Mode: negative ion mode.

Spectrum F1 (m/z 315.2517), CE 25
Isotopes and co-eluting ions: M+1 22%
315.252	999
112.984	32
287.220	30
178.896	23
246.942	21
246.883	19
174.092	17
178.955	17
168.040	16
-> Tentative composition C18H35O4-. This scan alone may not settle the call. Elutes at 10.0 min.

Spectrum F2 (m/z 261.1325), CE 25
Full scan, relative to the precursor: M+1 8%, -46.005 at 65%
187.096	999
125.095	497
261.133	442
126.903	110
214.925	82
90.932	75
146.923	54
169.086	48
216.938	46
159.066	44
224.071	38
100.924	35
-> Ion formula C12H21O6-; adduct and structure open. This scan alone may not settle the call. Estimated probability 0.91. Elutes at 10.0 min.

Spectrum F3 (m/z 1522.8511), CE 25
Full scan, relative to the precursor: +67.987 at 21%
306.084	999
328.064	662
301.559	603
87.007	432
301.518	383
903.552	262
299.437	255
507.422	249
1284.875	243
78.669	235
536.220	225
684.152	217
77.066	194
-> Tentative composition C72H129N3NaO29-. Another ion of the same compound would help confirm this. Elutes at 10.7 min.

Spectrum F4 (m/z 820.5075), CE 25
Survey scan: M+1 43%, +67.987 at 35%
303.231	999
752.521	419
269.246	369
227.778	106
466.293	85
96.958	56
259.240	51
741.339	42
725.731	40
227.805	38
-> Tentative composition C43H76NNaO10P-. Elutes at 10.0 min.

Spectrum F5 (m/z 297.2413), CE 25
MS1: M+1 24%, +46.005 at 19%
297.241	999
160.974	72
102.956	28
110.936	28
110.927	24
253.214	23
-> Tentative composition C18H33O3-. This scan alone may not settle the call. Elutes at 10.0 min.

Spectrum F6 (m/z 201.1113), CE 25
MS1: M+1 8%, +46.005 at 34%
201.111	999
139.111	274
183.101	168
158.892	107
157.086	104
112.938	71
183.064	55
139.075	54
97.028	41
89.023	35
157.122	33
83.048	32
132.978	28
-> Tentative composition C10H17O4-. Estimated probability 0.69. Elutes at 10.7 min.

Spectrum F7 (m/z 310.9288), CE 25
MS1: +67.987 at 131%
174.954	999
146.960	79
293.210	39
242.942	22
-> Likely inorganic or metal-containing ion. Estimated probability 0.80. Elutes at 10.0 min.

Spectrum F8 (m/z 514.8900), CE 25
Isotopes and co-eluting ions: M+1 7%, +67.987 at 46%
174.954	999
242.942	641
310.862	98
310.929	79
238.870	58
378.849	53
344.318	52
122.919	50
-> Likely inorganic or metal-containing ion. Estimated probability 0.80. Elutes at 10.9 min.

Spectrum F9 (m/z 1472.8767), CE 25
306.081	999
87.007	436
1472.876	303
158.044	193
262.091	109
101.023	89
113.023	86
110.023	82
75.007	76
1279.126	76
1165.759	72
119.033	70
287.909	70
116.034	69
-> No annotation. Elutes at 10.3 min.

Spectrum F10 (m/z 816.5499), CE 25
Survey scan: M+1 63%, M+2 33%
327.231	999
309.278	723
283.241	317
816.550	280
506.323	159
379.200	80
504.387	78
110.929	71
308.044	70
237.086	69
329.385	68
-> A weak lead: PE 42:7, C47H80NO8P, [M-H]-. Estimated probability 0.56. Elutes at 10.2 min.

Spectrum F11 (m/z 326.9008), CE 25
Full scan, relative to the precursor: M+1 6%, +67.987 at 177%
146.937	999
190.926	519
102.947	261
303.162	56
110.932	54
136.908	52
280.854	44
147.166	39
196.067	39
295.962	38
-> Likely inorganic or metal-containing ion. Estimated probability 0.80. Elutes at 10.3 min.

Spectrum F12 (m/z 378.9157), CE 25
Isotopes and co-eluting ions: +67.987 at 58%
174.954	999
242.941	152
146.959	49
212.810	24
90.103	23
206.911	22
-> Likely inorganic or metal-containing ion. Estimated probability 0.80. Elutes at 10.3 min.

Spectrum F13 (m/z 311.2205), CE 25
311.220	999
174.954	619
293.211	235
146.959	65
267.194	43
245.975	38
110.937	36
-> Tentative composition C18H31O4-. Elutes at 10.6 min.

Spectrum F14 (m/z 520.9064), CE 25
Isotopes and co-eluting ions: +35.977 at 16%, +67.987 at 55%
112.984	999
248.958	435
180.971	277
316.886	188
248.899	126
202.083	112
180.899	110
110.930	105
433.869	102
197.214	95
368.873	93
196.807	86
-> Likely inorganic or metal-containing ion. Estimated probability 0.80. Elutes at 10.0 min.

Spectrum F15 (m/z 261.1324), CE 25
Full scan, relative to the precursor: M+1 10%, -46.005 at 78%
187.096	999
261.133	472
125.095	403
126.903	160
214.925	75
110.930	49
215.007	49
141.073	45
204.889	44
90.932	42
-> Ion formula C12H21O6-; adduct and structure open. This scan alone may not settle the call. Estimated probability 0.92. Elutes at 10.9 min.

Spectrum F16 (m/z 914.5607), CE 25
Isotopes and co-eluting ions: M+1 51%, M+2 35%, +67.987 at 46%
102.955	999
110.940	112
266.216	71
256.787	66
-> Tentative composition C49H86ClNO10P-. Another ion of the same compound would help confirm this. Much of the strong signal is not assigned to this ion. Elutes at 10.7 min.

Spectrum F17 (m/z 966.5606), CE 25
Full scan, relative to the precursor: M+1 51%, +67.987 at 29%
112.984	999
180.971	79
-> Tentative composition C49H86NNaO14P-. Another ion of the same compound would help confirm this. Estimated probability 0.61. Elutes at 10.4 min.

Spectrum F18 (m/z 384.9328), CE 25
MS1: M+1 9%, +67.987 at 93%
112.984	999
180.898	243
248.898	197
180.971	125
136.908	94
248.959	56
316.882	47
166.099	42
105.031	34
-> Likely inorganic or metal-containing ion. Estimated probability 0.80. Elutes at 10.0 min.

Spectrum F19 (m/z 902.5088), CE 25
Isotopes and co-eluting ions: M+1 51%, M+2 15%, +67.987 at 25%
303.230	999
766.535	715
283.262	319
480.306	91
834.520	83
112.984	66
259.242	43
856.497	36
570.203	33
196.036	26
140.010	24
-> A weak lead: PS 40:6, C46H78NO10P, [M-H+HCOONa]-. Another ion of the same compound would help confirm this. Estimated probability 0.69. Elutes at 10.5 min.

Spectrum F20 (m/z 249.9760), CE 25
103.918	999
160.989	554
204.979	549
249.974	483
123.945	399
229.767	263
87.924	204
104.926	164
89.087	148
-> Likely inorganic or metal-containing ion. Estimated probability 0.80. Elutes at 10.7 min.

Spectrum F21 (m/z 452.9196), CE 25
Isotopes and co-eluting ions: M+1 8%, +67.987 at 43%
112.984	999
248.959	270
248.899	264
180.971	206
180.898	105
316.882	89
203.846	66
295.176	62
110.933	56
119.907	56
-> Likely inorganic or metal-containing ion. Estimated probability 0.80. Elutes at 10.0 min.

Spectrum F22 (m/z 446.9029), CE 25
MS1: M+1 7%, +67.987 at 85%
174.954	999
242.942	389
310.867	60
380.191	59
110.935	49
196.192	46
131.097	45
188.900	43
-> Likely inorganic or metal-containing ion. Estimated probability 0.80. Elutes at 10.0 min.

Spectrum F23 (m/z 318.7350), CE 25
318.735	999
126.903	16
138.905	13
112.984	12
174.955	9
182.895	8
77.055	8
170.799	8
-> Likely inorganic or metal-containing ion. Estimated probability 0.80. Elutes at 10.0 min.

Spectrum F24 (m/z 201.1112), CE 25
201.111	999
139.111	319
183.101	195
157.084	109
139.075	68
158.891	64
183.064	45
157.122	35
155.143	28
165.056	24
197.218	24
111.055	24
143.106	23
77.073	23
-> Tentative composition C10H17O4-. Estimated probability 0.69. The spectrum may be mixed. Elutes at 10.2 min.

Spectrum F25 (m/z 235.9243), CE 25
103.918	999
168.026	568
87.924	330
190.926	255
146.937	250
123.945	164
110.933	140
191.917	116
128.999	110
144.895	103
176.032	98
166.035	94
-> Likely inorganic or metal-containing ion. Estimated probability 0.80. Elutes at 10.7 min.

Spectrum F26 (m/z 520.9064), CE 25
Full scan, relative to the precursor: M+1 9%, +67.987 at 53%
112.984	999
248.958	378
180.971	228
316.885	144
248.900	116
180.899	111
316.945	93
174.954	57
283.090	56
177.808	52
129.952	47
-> Likely inorganic or metal-containing ion. Estimated probability 0.80. Elutes at 10.8 min.

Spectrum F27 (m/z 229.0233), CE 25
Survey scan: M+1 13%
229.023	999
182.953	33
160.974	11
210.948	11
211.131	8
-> Likely inorganic or metal-containing ion. This scan alone may not settle the call. Estimated probability 0.78. Elutes at 10.4 min.

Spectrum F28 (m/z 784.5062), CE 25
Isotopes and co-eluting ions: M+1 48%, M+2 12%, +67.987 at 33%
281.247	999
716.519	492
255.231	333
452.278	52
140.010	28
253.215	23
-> Probably PE 34:1, C39H76NO8P, as [M-H+HCOONa]-. Another ion of the same compound would help confirm this. Estimated probability 0.83. Elutes at 10.5 min.

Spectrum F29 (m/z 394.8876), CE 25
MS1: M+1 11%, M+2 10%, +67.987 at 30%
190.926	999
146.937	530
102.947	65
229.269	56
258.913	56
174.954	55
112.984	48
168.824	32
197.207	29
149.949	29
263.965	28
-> Likely inorganic or metal-containing ion. Estimated probability 0.80. Elutes at 10.3 min.

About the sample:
Organism or sample type: Mus musculus
Acquired on: Thermo Q Exactive Plus Orbitrap
Time: 16 weeks
Material: liver
Genotype: LBP overexpression knock-in (LBP KI/KI)
Treatment: high-fat diet
Method: negative mode, reversed phase C18
Dataset: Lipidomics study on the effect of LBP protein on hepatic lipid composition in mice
